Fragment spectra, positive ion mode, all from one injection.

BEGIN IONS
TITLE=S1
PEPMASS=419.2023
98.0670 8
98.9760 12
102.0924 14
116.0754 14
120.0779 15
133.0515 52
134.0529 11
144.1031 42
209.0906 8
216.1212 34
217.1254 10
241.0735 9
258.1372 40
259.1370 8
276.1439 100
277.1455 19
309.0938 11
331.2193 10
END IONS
Small ions: 144.1031 C7H14NO2+, 102.0924 C5H12NO+. No confident formula. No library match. tR 2.5 min.

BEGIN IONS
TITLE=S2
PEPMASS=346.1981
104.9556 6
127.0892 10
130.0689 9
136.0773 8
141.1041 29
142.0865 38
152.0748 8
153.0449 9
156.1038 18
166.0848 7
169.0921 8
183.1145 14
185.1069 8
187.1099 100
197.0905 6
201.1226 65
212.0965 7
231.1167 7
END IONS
Tentative composition C15H28N3O6+. A better scan would help confirm this. Estimated probability 0.82. tR 2.5 min.
Structure candidates for C15H27N3O6 [M+H]+, most likely first: Asp-Val-Leu, CC(C)CC(NC(=O)C(NC(=O)C(N)CC(=O)O)C(C)C)C(=O)O (10%) | Asp-Val-Ile, CCC(C)C(NC(=O)C(NC(=O)C(N)CC(=O)O)C(C)C)C(=O)O (8%) | none of these (82%)
Peak formulas, by exact mass: 187.1099: C11H13N3+• | 185.1069: C12H13N2+ | 183.1145: C9H15N2O2+ | 142.0865: C7H12NO2+ | 136.0773: C8H10NO+

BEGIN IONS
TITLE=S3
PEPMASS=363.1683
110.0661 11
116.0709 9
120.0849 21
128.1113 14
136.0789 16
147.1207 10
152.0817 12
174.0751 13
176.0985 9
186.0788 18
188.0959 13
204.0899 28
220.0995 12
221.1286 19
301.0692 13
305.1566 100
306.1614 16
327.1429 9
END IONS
Small ions: 152.0817 C7H10N3O+, 116.0709 C5H10NO2+. No confident formula. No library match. tR 2.5 min.

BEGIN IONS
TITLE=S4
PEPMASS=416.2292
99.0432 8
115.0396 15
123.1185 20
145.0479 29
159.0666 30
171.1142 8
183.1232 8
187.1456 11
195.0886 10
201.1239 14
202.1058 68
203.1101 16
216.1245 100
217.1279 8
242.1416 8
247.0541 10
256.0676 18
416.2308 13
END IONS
Composition C20H34NO8+; not identified further. A better scan would help confirm this. tR 2.6 min.

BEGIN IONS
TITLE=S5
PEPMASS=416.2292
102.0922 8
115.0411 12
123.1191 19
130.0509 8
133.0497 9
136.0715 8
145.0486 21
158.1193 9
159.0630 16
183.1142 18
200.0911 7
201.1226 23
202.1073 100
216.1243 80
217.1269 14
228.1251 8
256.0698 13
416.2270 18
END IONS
Likely formula C20H33NO8 ([M+H]+, ion C20H34NO8+). A better scan would help confirm this. Estimated probability 0.87. tR 2.6 min.
Structure candidates for C20H33NO8 [M+H]+, most likely first: COC(=O)CCC(=O)OCCN1C(C)(C)CC(OC(=O)CCC(=O)O)CC1(C)C (in silico) (14%) | none of these (86%)
Peak formulas, by exact mass: 416.2270: C20H34NO8+ (precursor) | 228.1251: C11H18NO4+ | 216.1243: C10H18NO4+ | 202.1073: C9H16NO4+ | 200.0911: C9H14NO4+ | 133.0497: C5H9O4+ | 130.0509: C5H8NO3+ | 115.0411: C8H5N+• | 102.0922: C5H12NO+

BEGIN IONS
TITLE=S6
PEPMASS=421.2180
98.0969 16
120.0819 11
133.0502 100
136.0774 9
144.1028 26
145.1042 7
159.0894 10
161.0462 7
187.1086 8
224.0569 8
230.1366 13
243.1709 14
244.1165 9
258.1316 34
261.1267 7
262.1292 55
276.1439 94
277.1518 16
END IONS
Small ions: 144.1028 C7H14NO2+, 120.0819 C8H10N+, 98.0969 C6H12N+. No confident formula. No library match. tR 2.6 min.

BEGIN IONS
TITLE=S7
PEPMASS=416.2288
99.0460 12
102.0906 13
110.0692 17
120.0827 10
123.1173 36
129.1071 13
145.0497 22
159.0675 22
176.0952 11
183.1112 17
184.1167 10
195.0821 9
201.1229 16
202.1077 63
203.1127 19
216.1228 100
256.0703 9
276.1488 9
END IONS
Likely formula C20H33NO8 ([M+H]+, ion C20H34NO8+). A better scan would help confirm this. Estimated probability 0.78. tR 2.7 min.
Structure candidates for C20H33NO8 [M+H]+, most likely first: COC(=O)CCC(=O)OCCN1C(C)(C)CC(OC(=O)CCC(=O)O)CC1(C)C (in silico) (13%) | none of these (87%)
Peak formulas, by exact mass: 216.1228: C10H18NO4+ | 202.1077: C9H16NO4+ | 195.0821: C14H11O+ | 159.0675: C10H9NO+• | 145.0497: C6H9O4+ | 123.1173: C9H15+

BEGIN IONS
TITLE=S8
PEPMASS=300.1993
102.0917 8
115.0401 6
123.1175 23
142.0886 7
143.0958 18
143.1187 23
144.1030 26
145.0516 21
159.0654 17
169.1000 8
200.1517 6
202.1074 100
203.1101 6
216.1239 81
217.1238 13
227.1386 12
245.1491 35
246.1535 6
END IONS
Small ions: 144.1030 C7H14NO2+, 123.1175 C9H15+. No confident formula. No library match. tR 2.8 min.

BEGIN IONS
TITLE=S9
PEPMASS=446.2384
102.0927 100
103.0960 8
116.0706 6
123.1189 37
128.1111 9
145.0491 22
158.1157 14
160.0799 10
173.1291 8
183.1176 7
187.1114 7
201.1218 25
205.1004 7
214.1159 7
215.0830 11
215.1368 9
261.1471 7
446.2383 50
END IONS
Small ions: 116.0706 C5H10NO2+, 102.0927 C5H12NO+. No confident formula. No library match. tR 2.8 min.

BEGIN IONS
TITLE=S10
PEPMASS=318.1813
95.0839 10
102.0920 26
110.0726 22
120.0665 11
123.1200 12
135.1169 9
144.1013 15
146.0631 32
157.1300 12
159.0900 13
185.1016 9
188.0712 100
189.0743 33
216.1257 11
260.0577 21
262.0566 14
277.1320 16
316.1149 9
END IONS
Tentative composition C17H24N3O3+. Class: Carboxylic acids and derivatives. Estimated probability 0.58. tR 2.9 min.
Peak formulas, by exact mass: 216.1257: C13H16N2O+• | 188.0712: C11H10NO2+ | 135.1169: C10H15+ | 120.0665: C4H10NO3+ | 102.0920: C5H12NO+

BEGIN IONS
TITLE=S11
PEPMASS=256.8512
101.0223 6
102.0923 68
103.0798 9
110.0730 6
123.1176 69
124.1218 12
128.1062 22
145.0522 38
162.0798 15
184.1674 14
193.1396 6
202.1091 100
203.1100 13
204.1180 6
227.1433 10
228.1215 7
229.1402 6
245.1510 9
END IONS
No confident formula. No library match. tR 3.0 min.

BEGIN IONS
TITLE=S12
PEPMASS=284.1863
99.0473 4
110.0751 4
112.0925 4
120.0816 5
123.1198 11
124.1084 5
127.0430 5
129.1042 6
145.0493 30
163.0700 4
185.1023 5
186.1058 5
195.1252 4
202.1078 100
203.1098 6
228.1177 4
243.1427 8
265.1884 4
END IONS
Tentative composition C15H26NO4+. Estimated probability 0.58. tR 3.0 min.
Peak formulas, by exact mass: 202.1078: C9H16NO4+ loss of C6H10 | 145.0493: C6H9O4+ | 120.0816: C8H10N+

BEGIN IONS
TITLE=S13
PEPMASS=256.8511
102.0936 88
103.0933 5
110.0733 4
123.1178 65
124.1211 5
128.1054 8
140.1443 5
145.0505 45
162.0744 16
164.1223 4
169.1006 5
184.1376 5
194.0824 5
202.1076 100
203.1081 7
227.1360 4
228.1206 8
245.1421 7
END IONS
No confident formula. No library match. tR 3.0 min.

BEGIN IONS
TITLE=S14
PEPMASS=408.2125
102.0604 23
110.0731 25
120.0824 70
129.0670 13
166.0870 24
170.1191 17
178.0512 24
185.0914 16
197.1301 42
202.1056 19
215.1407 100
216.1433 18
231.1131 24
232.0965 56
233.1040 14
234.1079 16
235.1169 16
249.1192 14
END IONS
Likely formula C20H29N3O6 ([M+H]+, ion C20H30N3O6+). Estimated probability 0.83. tR 3.0 min.
Peak formulas, by exact mass: 234.1079: C8H16N3O5+ | 233.1040: C10H17O6+ | 232.0965: C13H14NO3+ | 231.1131: C13H15N2O2+ | 215.1407: C10H19N2O3+ | 197.1301: C10H17N2O2+ | 178.0512: C9H8NO3+ | 170.1191: C9H16NO2+ | 166.0870: C9H12NO2+ | 129.0670: C5H9N2O2+

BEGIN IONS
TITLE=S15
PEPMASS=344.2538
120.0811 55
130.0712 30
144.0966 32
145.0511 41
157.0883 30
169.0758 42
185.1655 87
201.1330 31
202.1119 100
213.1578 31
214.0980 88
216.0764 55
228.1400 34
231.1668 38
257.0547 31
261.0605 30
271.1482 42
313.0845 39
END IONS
Tentative composition C17H34N3O4+. A better scan would help confirm this. Much of the strong signal is not assigned to this ion. tR 3.1 min.

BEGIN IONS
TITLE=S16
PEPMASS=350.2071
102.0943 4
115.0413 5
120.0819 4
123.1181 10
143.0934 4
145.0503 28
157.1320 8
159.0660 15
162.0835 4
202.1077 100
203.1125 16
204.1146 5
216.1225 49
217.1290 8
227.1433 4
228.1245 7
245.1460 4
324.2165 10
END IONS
Small ions: 123.1181 C9H15+. Tentative formulas, best first: C18H28N3O4+ (score 0.40, explains 68%). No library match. tR 3.1 min.

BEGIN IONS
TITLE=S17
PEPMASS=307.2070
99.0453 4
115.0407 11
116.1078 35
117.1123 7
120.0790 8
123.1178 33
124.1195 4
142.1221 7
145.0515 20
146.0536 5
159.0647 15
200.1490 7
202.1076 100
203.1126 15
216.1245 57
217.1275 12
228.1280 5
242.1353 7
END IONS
Small ions: 123.1178 C9H15+, 116.1078 C6H14NO+. No confident formula. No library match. tR 3.1 min.

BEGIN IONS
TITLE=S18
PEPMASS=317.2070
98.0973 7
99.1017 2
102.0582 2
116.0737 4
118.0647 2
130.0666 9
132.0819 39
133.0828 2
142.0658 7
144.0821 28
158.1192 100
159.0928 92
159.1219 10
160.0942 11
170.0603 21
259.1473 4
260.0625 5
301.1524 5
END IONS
Likely formula C15H28N2O5 ([M+H]+, ion C15H29N2O5+). Class: Carboxylic acids and derivatives. Estimated probability 0.84. tR 3.1 min.
Peak formulas, by exact mass: 170.0603: C11H8NO+ | 159.0928: C10H11N2+ | 144.0821: C10H10N+ | 142.0658: C10H8N+ | 132.0819: C9H10N+ | 130.0666: C9H8N+ | 98.0973: C6H12N+

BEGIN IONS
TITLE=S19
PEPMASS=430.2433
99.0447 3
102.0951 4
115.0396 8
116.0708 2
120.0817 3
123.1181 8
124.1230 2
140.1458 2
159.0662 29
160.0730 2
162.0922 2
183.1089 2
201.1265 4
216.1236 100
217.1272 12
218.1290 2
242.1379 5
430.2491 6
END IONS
[M+H]+ of C21H35NO8, probably COC(=O)CCC(=O)OCCN1C(C)(C)CC(OC(=O)CCC(=O)OC)CC1(C)C. Class: Carboxylic acids and derivatives. Estimated probability 0.77. tR 3.2 min.
Structure candidates for C21H35NO8 [M+H]+, most likely first: COC(=O)CCC(=O)OCCN1C(C)(C)CC(OC(=O)CCC(=O)OC)CC1(C)C (77%) | none of these (23%)
Peak formulas, by exact mass: 430.2491: C21H36NO8+ (precursor) | 242.1379: C12H20NO4+ | 216.1236: C10H18NO4+ | 159.0662: C7H11O4+ (piece *CCOC(=O)CCC(=O)OC) | 123.1181: C9H15+ | 115.0396: C5H7O3+ (piece *C(=O)CCC(=O)OC)

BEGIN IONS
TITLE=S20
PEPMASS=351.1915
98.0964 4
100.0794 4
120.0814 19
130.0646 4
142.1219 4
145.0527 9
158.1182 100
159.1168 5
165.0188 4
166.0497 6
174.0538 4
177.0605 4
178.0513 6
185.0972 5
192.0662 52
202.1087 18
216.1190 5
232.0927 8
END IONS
Likely formula C18H26N2O5 ([M+H]+, ion C18H27N2O5+). Estimated probability 0.77. tR 3.2 min.
Peak formulas, by exact mass: 202.1087: C9H16NO4+ | 192.0662: C10H10NO3+ | 185.0972: C13H13O+ | 178.0513: C9H8NO3+ | 166.0497: C8H8NO3+ | 159.1168: C12H15+ | 158.1182: C8H16NO2+ | 130.0646: C9H8N+ | 120.0814: C8H10N+ | 98.0964: C6H12N+

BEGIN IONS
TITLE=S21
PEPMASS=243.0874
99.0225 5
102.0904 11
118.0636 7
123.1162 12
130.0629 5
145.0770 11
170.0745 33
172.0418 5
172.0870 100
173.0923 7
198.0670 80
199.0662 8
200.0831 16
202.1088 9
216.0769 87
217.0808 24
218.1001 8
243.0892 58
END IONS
[M+H]+ of C12H10N4O2, probably lumichrome, Cc1cc2nc3[nH]c(=O)[nH]c(=O)c3nc2cc1C. Class: Pteridines and derivatives. Estimated probability 0.85. tR 3.4 min.
Structure candidates for C12H10N4O2 [M+H]+, most likely first: lumichrome, Cc1cc2nc3[nH]c(=O)[nH]c(=O)c3nc2cc1C (85%) | none of these (15%)
Peak formulas, by exact mass: 243.0892: C12H11N4O2+ (precursor) | 216.0769: C11H10N3O2+ loss of HCN | 200.0831: C11H10N3O+ loss of HNCO | 198.0670: C11H8N3O+ loss of CH3NO | 172.0870: C10H10N3+ loss of C2HNO2 | 145.0770: C9H9N2+ loss of C3H2N2O2

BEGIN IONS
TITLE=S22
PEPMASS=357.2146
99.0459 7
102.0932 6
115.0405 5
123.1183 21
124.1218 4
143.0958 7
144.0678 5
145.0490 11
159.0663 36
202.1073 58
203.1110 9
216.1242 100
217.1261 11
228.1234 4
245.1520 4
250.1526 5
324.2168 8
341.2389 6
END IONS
Probably not a sample metabolite as such: magnesium adduct ion, MgC17H34N2O2Cl+. Estimated probability 0.51. tR 3.4 min.

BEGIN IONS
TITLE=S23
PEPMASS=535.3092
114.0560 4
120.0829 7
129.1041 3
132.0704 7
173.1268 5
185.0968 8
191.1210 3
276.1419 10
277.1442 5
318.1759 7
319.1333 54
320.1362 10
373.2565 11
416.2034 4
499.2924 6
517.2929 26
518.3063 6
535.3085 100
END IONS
Neutral losses: 2 H2O to 499.2924, C6H10O5 to 373.2565. Small ions: 114.0560 C5H8NO2+. No confident formula. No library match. tR 3.5 min.

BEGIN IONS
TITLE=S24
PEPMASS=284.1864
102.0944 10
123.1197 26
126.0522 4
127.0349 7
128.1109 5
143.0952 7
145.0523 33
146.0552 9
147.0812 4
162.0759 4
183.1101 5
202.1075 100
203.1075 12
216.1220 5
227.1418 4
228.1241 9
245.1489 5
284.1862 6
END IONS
Composition C15H26NO4+; not identified further. A better scan would help confirm this. Estimated probability 0.91. tR 3.5 min.
Peak formulas, by exact mass: 284.1862: C15H26NO4+ (precursor) | 228.1241: C11H18NO4+ loss of C4H8 | 203.1075: C13H15O2+ loss of C2H11NO2 | 202.1075: C9H16NO4+ loss of C6H10 | 162.0759: C6H12NO4+ | 147.0812: C10H11O+ | 145.0523: C9H7NO+•

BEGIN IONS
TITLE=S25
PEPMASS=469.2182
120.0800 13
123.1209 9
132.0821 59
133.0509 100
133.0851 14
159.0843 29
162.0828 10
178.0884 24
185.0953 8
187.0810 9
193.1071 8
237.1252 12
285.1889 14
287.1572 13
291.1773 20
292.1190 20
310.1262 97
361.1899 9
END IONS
Small ions: 132.0821 C9H10N+. No confident formula. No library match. tR 3.5 min.

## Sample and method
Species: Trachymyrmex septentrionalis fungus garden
Mass spectrometer: maXis
Extract: dichloromethane:methanol 2:1
Method: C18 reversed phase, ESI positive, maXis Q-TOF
Material: fungus garden
Title: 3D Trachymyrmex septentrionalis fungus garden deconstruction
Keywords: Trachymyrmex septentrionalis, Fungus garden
